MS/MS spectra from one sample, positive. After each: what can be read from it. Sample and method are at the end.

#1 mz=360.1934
* [217.134,1000] = C13H17N2O+
* [201.123,555] = C9H17N2O3+
* [213.124,452] = C10H17N2O3+
* [245.129,442] = C14H17N2O2+
* [120.081,222]
* [116.071,164] = C5H10NO2+
* [360.192,120] = C19H26N3O4+ precursor
* [201.103,117] = C12H13N2O+
* [263.139,116] = C14H19N2O3+ (C5H7NO lost)
* [118.086,104] = C5H12NO2+
* [197.129,79] = C10H17N2O2+
* [132.102,76] = C6H14NO2+
* [229.119,71] = C10H17N2O4+
* [218.137,68]
* [183.113,58] = C9H15N2O2+
* [200.092,55] = C9H14NO4+
* [225.124,55] = C11H17N2O3+
* [215.139,48] = C10H19N2O3+
ID: Tentatively Pro-Phe-Pro, O=C(NC(Cc1ccccc1)C(=O)N1CCCC1C(=O)O)C1CCCN1 or a related isomer (C19H25N3O4, [M+H]+). Class: Polypeptides. (p = 0.51). Retention 2.7 min.
Structure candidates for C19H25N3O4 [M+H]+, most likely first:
  Pro-Phe-Pro, O=C(NC(Cc1ccccc1)C(=O)N1CCCC1C(=O)O)C1CCCN1, p=0.28
  Phe-Pro-Pro, NC(Cc1ccccc1)C(=O)N1CCCC1C(=O)N1CCCC1C(=O)O, p=0.22
  something else, p=0.50

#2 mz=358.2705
* [199.181,1000] = C11H23N2O+
* [227.176,222] = C12H23N2O2+
* [245.186,111] = C12H25N2O3+
* [200.184,60]
* [199.087,46]
ID: Ion C18H36N3O4+, likely [M+H]+ of C18H35N3O4; structure open. (p = 0.99). Retention 3.0 min.
Structure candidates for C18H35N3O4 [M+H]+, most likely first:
  Leu-leu-leu, CC(C)CC(N)C(=O)NC(CC(C)C)C(=O)NC(CC(C)C)C(=O)O, p=0.17
  Ile-Ile-Ile, CCC(C)C(N)C(=O)NC(C(=O)NC(C(=O)O)C(C)CC)C(C)CC, p=0.03
  something else, p=0.80

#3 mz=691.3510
* [213.124,1000] = C10H17N2O3+
* [201.124,196] = C9H17N2O3+
* [332.164,142]
* [116.071,90] = C5H10NO2+
* [287.143,69]
* [214.127,64]
* [245.129,54] = C14H17N2O2+
* [173.129,47] = C8H17N2O2+
* [360.192,43]
ID: Best ion formula, uncertain: C33H51N6O8S+. Class: Polypeptides. (p = 0.89). Retention 3.0 min.

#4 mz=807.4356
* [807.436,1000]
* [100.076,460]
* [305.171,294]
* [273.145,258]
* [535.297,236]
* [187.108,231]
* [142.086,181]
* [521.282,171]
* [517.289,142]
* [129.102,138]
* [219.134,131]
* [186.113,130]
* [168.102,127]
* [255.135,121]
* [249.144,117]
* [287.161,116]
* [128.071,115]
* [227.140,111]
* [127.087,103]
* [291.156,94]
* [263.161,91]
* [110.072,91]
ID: By mass alone: 142.086 C7H12NO2+, 128.071 C6H10NO2+, 127.087 C6H11N2O+, 110.072 C5H8N3+, 100.076 C5H10NO+. Commonly read as 110.072 (histidine immonium), though other structures fit. No formula scored well. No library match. Retention 2.9 min.

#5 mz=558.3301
* [360.192,1000] = C19H26N3O4+
* [263.139,410] = C14H19N2O3+
* [361.196,126]
* [195.113,44] = C10H15N2O2+
ID: [M+H]+ of C29H43N5O6; probably CC(C)C(N)C(=O)NC(C(=O)N1CCCC1C(=O)N1CCCC1C(=O)NC(Cc1ccccc1)C(=O)O)C(C)C or a near isomer. Class: Polypeptides. (p = 0.78). Retention 3.1 min.
Structure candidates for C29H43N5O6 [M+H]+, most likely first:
  CC(C)C(N)C(=O)NC(C(=O)N1CCCC1C(=O)N1CCCC1C(=O)NC(Cc1ccccc1)C(=O)O)C(C)C, p=0.78
  something else, p=0.22

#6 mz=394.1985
* [120.081,1000]
* [235.108,714] = C12H15N2O3+
* [331.095,632]
* [201.124,312] = C9H17N2O3+
* [217.098,258] = C12H13N2O2+
* [263.103,227] = C13H15N2O4+
* [313.085,181]
* [247.129,134] = C10H19N2O5+
* [136.076,131]
* [129.102,126]
* [132.102,109] = C6H14NO2+
* [166.086,108] = C9H12NO2+
* [287.105,77]
* [110.071,73] = C5H8N3+
* [199.181,69] = C11H23N2O+
* [121.084,64]
* [191.118,63] = C11H15N2O+
* [249.160,57] = C14H21N2O2+
* [130.065,53] = C9H8N+
* [354.113,53]
* [229.119,51] = C10H17N2O4+
* [185.165,48] = C10H21N2O+
ID: Tentatively Leu-Asp-Phe, CC(C)CC(N)C(=O)NC(CC(=O)O)C(=O)NC(Cc1ccccc1)C(=O)O or a related isomer (C19H27N3O6, [M+H]+). (p = 0.51). Retention 3.0 min.

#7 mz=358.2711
* [199.181,1000] = C11H23N2O+
* [227.176,281] = C12H23N2O2+
* [245.186,164] = C12H25N2O3+
* [132.102,54] = C6H14NO2+
* [200.184,53]
* [199.145,43] = C10H19N2O2+
ID: Ion C18H36N3O4+, likely [M+H]+ of C18H35N3O4; structure open. (p = 0.98). Retention 3.3 min.
Structure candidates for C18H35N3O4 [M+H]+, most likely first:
  Leu-leu-leu, CC(C)CC(N)C(=O)NC(CC(C)C)C(=O)NC(CC(C)C)C(=O)O, p=0.17
  Ile-Ile-Ile, CCC(C)C(N)C(=O)NC(C(=O)NC(C(=O)O)C(C)CC)C(C)CC, p=0.03
  something else, p=0.80

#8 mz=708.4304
* [397.245,1000]
* [213.124,862] = C10H17N2O3+
* [496.314,482] = C24H42N5O6+
* [478.303,340]
* [298.177,326] = C14H24N3O4+
* [296.197,306] = C15H26N3O3+
* [197.129,280] = C10H17N2O2+
* [468.319,249]
* [369.250,183] = C18H33N4O4+
* [395.266,161]
* [169.134,139] = C9H17N2O+
* [379.234,138]
* [398.248,112]
* [280.166,103] = C14H22N3O3+
* [497.317,95]
* [116.071,86] = C5H10NO2+
* [201.123,67] = C9H17N2O3+
* [199.108,64] = C9H15N2O3+
* [312.192,61] = C15H26N3O4+
* [479.305,60]
* [199.144,59] = C10H19N2O2+
* [451.292,57]
ID: [M+H]+ of C34H57N7O9; probably CC(C)C(NC(=O)C(NC(=O)C1CCCN1C(=O)C(N)C(C)O)C(C)C)C(=O)NC(C(=O)N1CCCC1C(=O)N1CCCC1C(=O)O)C(C)C or a near isomer. Class: Polypeptides. (p = 0.80). Retention 2.8 min.
Structure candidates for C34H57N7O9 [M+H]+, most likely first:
  CC(C)C(NC(=O)C(NC(=O)C1CCCN1C(=O)C(N)C(C)O)C(C)C)C(=O)NC(C(=O)N1CCCC1C(=O)N1CCCC1C(=O)O)C(C)C, p=0.80
  something else, p=0.20

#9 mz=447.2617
* [183.149,1000] = C10H19N2O+
* [211.144,546] = C11H19N2O2+
* [237.124,299] = C12H17N2O3+
* [120.081,246]
* [201.124,60] = C9H17N2O3+
* [261.160,54] = C15H21N2O2+
* [129.102,53]
* [358.213,52] = C20H28N3O3+ (C3H7NO2 lost)
* [184.153,50]
* [334.155,50] = C20H20N3O2+
* [173.129,46] = C8H17N2O2+
ID: Best ion formula, uncertain: C23H35N4O5+. This scan alone may not settle the call. (p = 0.65). Retention 2.8 min.

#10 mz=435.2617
* [225.124,1000] = C11H17N2O3+
* [223.144,842] = C12H19N2O2+
* [167.155,682] = C10H19N2+
* [195.149,521] = C11H19N2O+
* [120.081,357]
* [185.165,310] = C10H21N2O+
* [128.071,134] = C6H10NO2+
* [183.150,124] = C10H19N2O+
* [213.160,103] = C11H21N2O2+
* [223.108,95] = C11H15N2O3+
* [166.087,87] = C9H12NO2+
* [129.102,76]
* [224.148,76]
* [226.128,69]
* [418.177,63]
* [116.071,59] = C5H10NO2+
* [211.144,52] = C11H19N2O2+
* [265.156,52]
* [155.082,51] = C7H11N2O2+
* [213.124,51] = C10H17N2O3+
* [177.102,51] = C10H13N2O+
* [110.072,45] = C5H8N3+
ID: Ion C22H35N4O5+, likely [M+H]+ of C22H34N4O5; structure open. (p = 0.72). Retention 3.1 min.

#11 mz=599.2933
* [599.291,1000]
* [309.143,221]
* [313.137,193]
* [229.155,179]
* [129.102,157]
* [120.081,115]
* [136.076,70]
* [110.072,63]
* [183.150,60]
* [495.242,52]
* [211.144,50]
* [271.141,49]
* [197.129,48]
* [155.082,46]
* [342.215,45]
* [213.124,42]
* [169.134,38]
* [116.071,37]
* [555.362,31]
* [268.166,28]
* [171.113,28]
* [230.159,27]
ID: By mass alone: 171.113 C8H15N2O2+, 169.134 C9H17N2O+, 155.082 C7H11N2O2+, 116.071 C5H10NO2+, 110.072 C5H8N3+. Commonly read as 110.072 (histidine immonium), though other structures fit. No formula scored well. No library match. Retention 3.0 min.

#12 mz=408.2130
* [215.139,1000] = C10H19N2O3+
* [234.124,611] = C12H16N3O2+
* [249.171,548]
* [243.134,518] = C11H19N2O4+
* [277.119,418] = C14H17N2O4+
* [120.081,314]
* [277.166,242]
* [295.177,225] = C16H25NO4+•
* [166.087,161] = C9H12NO2+
* [231.113,122] = C13H15N2O2+
* [110.071,116] = C5H8N3+
* [157.134,63] = C8H17N2O+
* [102.055,63] = C4H8NO2+
* [129.102,62]
* [216.143,60]
* [197.129,53] = C10H17N2O2+
* [132.102,51] = C6H14NO2+
* [347.208,51]
* [235.128,44]
ID: Tentatively Leu-Phe-Glu, CC(C)CC(N)C(=O)NC(Cc1ccccc1)C(=O)NC(CCC(=O)O)C(=O)O or a related isomer (C20H29N3O6, [M+H]+). (p = 0.50). Retention 2.8 min.

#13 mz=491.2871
* [229.155,1000] = C11H21N2O3+
* [227.103,123] = C10H15N2O4+
* [235.144,103] = C13H19N2O2+
* [214.119,93] = C9H16N3O3+
* [136.076,85]
* [230.159,73]
* [120.081,59]
* [199.108,55] = C9H15N2O3+
* [283.145,47] = C17H19N2O2+
* [263.139,47] = C14H19N2O3+
* [213.087,45] = C9H13N2O4+
ID: Ion C25H39N4O6+, likely [M+H]+ of C25H38N4O6; structure open. (p = 0.72). Retention 3.2 min.

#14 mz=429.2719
* [155.118,1000] = C8H15N2O+
* [183.149,666] = C10H19N2O+
* [385.281,566] = C19H37N4O4+ (CO2 lost)
* [127.123,441] = C7H15N2+
* [368.255,358] = C19H34N3O4+ (CH3NO2 lost)
* [211.144,346] = C11H19N2O2+
* [229.155,337] = C11H21N2O3+
* [185.165,313] = C10H21N2O+
* [129.102,306]
* [120.081,291]
* [254.187,278] = C13H24N3O2+
* [213.160,259] = C11H21N2O2+
* [110.097,224] = C7H12N+
* [298.177,217] = C14H24N3O4+
* [185.092,212] = C8H13N2O3+
* [209.165,204] = C12H21N2O+
* [197.129,188] = C10H17N2O2+
* [217.155,181] = C10H21N2O3+
* [157.097,159] = C7H13N2O2+
* [201.124,150] = C9H17N2O3+
* [215.139,145] = C10H19N2O3+
* [429.273,133] = C20H37N4O6+ precursor
ID: Best ion formula, uncertain: C20H37N4O6+. (p = 0.64). Retention 2.7 min.

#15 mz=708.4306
* [397.245,1000] = C19H33N4O5+
* [213.124,859] = C10H17N2O3+
* [496.314,519] = C24H42N5O6+
* [298.177,338]
* [478.304,307] = C24H40N5O5+
* [296.198,303] = C15H26N3O3+
* [197.129,281] = C10H17N2O2+
* [468.319,276]
* [369.250,178] = C18H33N4O4+
* [395.266,162] = C20H35N4O4+
* [398.248,135]
* [379.235,129] = C19H31N4O4+
* [169.134,113] = C9H17N2O+
* [280.166,96] = C14H22N3O3+
* [116.071,93] = C5H10NO2+
* [120.081,81]
* [312.193,78]
* [497.316,77]
* [199.144,69] = C10H19N2O2+
* [199.108,67] = C9H15N2O3+
* [129.102,63]
* [214.127,62]
ID: [M+H]+ of C34H57N7O9; probably CC(C)C(NC(=O)C(NC(=O)C1CCCN1C(=O)C(N)C(C)O)C(C)C)C(=O)NC(C(=O)N1CCCC1C(=O)N1CCCC1C(=O)O)C(C)C or a near isomer. Class: Polypeptides. (p = 0.79). Retention 3.0 min.
Structure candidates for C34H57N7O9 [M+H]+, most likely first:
  CC(C)C(NC(=O)C(NC(=O)C1CCCN1C(=O)C(N)C(C)O)C(C)C)C(=O)NC(C(=O)N1CCCC1C(=O)N1CCCC1C(=O)O)C(C)C, p=0.79
  something else, p=0.21

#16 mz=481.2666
* [201.124,1000] = C9H17N2O3+
* [120.081,585]
* [173.129,535] = C8H17N2O2+
* [281.150,240] = C14H21N2O4+
* [136.076,231]
* [157.097,202] = C7H13N2O2+
* [185.092,176] = C8H13N2O3+
* [215.139,147] = C10H19N2O3+
* [243.134,141] = C11H19N2O4+
* [129.102,138]
* [182.081,135] = C9H12NO3+
* [166.087,130] = C9H12NO2+
* [244.138,121]
* [234.124,100] = C12H16N3O2+
* [216.143,98]
* [255.171,87] = C13H23N2O3+
* [297.127,82]
* [300.192,81] = C14H26N3O4+
* [110.071,81] = C5H8N3+
* [332.161,76] = C17H22N3O4+
* [167.090,72]
* [245.129,71] = C14H17N2O2+
ID: Best ion formula, uncertain: C23H37N4O7+. Another ion of the same compound would help confirm this. (p = 0.87). Retention 2.6 min.

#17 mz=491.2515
* [263.139,1000] = C14H19N2O3+
* [227.103,796] = C10H15N2O4+
* [229.155,615] = C11H21N2O3+
* [447.272,596]
* [100.076,578] = C5H10NO+
* [187.108,548] = C8H15N2O3+
* [279.134,545] = C14H19N2O4+
* [273.145,467] = C12H21N2O5+
* [186.113,373] = C9H16NO3+
* [197.129,358] = C10H17N2O2+
* [169.134,350] = C9H17N2O+
* [213.124,321] = C10H17N2O3+
* [116.071,288] = C5H10NO2+
* [175.119,276] = C6H15N4O2+
* [199.108,268] = C9H15N2O3+
* [136.076,262]
* [120.081,261]
* [201.123,252] = C9H17N2O3+
* [129.102,198]
* [326.171,181] = C15H24N3O5+
* [211.144,179] = C11H19N2O2+
* [217.134,164] = C13H17N2O+
ID: Ion C24H35N4O7+, likely [M+H]+ of C24H34N4O7; structure open. (p = 0.74). Retention 2.7 min.

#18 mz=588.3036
* [263.139,1000] = C14H19N2O3+
* [197.129,773] = C10H17N2O2+
* [326.171,643] = C15H24N3O5+
* [169.134,640] = C9H17N2O+
* [166.086,591] = C9H12NO2+
* [209.092,172] = C10H13N2O3+
* [120.081,143]
* [264.143,91]
* [374.171,78] = C19H24N3O5+
* [181.097,68] = C9H13N2O2+
* [327.175,68]
* [588.303,62] = C29H42N5O8+ precursor
* [298.176,50] = C14H24N3O4+
* [198.132,49]
* [392.182,49] = C19H26N3O6+
* [308.161,47] = C15H22N3O4+
ID: [M+H]+ of C29H41N5O8; probably CC(C)C(NC(=O)C1CCCN1)C(=O)NC(CCC(=O)O)C(=O)N1CCCC1C(=O)NC(Cc1ccccc1)C(=O)O or a near isomer. Class: Polypeptides. (p = 0.80). Retention 2.9 min.
Structure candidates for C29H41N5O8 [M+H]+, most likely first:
  CC(C)C(NC(=O)C1CCCN1)C(=O)NC(CCC(=O)O)C(=O)N1CCCC1C(=O)NC(Cc1ccccc1)C(=O)O, p=0.80
  something else, p=0.20

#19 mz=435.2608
* [120.081,1000]
* [225.124,845] = C11H17N2O3+
* [223.144,620] = C12H19N2O2+
* [167.154,578] = C10H19N2+
* [195.149,358] = C11H19N2O+
* [265.155,357] = C14H21N2O3+
* [129.102,349]
* [185.165,265] = C10H21N2O+
* [143.118,184] = C7H15N2O+
* [110.071,180] = C5H8N3+
* [171.113,152] = C8H15N2O2+
* [128.071,151] = C6H10NO2+
* [136.076,151]
* [223.108,146] = C11H15N2O3+
* [173.129,141] = C8H17N2O2+
* [175.119,127] = C6H15N4O2+
* [132.102,119] = C6H14NO2+
* [116.071,118] = C5H10NO2+
* [435.258,110] = C22H35N4O5+ precursor
* [233.150,104] = C10H21N2O4+
* [215.139,104] = C10H19N2O3+
* [233.165,98] = C14H21N2O+
ID: Best ion formula, uncertain: C22H35N4O5+. (p = 0.72). Retention 2.8 min.

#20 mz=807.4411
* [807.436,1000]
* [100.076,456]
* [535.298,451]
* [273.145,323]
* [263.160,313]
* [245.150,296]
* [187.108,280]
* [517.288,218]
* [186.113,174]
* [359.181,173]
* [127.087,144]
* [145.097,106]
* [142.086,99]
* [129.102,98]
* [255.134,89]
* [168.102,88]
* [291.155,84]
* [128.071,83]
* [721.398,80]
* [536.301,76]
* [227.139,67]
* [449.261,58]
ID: By mass alone: 145.097 C6H13N2O2+, 142.086 C7H12NO2+, 128.071 C6H10NO2+, 127.087 C6H11N2O+, 100.076 C5H10NO+. No formula scored well. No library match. Retention 2.8 min.

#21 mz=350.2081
* [191.118,1000] = C11H15N2O+
* [120.081,697]
* [219.113,150] = C12H15N2O2+
* [279.171,91] = C15H23N2O3+ (C3H5NO lost)
* [192.121,62]
* [132.102,42] = C6H14NO2+
ID: Tentatively Ala-Phe-Leu, CC(C)CC(NC(=O)C(Cc1ccccc1)NC(=O)C(C)N)C(=O)O or a related isomer (C18H27N3O4, [M+H]+). (p = 0.51). Retention 2.9 min.
Structure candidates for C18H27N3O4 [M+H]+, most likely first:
  Ala-Phe-Leu, CC(C)CC(NC(=O)C(Cc1ccccc1)NC(=O)C(C)N)C(=O)O, p=0.11
  Ala-Phe-Ile, CCC(C)C(NC(=O)C(Cc1ccccc1)NC(=O)C(C)N)C(=O)O, p=0.06
  something else, p=0.83

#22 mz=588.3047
* [263.139,1000] = C14H19N2O3+
* [197.129,871] = C10H17N2O2+
* [326.171,777] = C15H24N3O5+
* [166.087,652] = C9H12NO2+
* [169.134,636] = C9H17N2O+
* [344.182,389] = C15H26N3O6+
* [227.103,262] = C10H15N2O4+
* [120.081,201]
* [209.092,157] = C10H13N2O3+
* [211.144,117] = C11H19N2O2+
* [217.134,103] = C13H17N2O+
* [136.076,98]
* [229.119,93] = C10H17N2O4+
* [183.150,82] = C10H19N2O+
* [264.143,79]
* [199.108,79] = C9H15N2O3+
* [245.129,77] = C14H17N2O2+
* [129.102,77]
* [588.303,72] = C29H42N5O8+ precursor
* [279.134,69] = C14H19N2O4+
* [327.175,68]
* [374.172,68] = C19H24N3O5+
ID: [M+H]+ of C29H41N5O8; probably CC(C)C(NC(=O)C1CCCN1)C(=O)NC(CCC(=O)O)C(=O)N1CCCC1C(=O)NC(Cc1ccccc1)C(=O)O or a near isomer. Class: Polypeptides. (p = 0.78). Retention 3.0 min.
Structure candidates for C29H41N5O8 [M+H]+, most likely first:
  CC(C)C(NC(=O)C1CCCN1)C(=O)NC(CCC(=O)O)C(=O)N1CCCC1C(=O)NC(Cc1ccccc1)C(=O)O, p=0.78
  something else, p=0.22

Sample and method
Sample origin: Rhodococcus sp. OK270
Mass spectrometer: Q Exactive
Study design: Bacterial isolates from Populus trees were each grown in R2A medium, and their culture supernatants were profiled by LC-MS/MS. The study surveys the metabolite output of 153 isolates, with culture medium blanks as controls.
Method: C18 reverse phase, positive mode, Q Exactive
Medium: R2A
Extract: methanol-water (1:1)
Strain: Rhodococcus sp. OK270
Material: culture supernatant
Dataset: Populus trees 153 microbial isolates
